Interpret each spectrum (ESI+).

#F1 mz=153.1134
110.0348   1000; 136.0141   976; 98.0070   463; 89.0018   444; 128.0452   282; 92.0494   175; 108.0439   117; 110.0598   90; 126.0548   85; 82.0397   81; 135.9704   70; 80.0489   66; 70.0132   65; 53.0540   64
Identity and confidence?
Ion formula C7H13N4+; adduct and structure open. Another ion of the same compound would help confirm this. Observed at 1.0 min.

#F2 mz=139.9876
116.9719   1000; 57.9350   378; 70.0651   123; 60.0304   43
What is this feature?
Likely inorganic or metal-containing ion. This scan alone may not settle the call. Observed at 1.0 min.

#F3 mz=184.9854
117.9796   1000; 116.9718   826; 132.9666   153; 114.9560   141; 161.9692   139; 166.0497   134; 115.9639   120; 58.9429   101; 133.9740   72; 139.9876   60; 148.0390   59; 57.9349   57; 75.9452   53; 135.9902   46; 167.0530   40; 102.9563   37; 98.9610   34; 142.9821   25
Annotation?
Likely inorganic or metal-containing ion. Observed at 1.0 min.

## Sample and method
Species: Mus musculus
MS platform: Q Exactive
This injection: material: cecum; extract: 70% methanol; genotype: Baat knockout
Title: BAAT knockout mouse metabolome
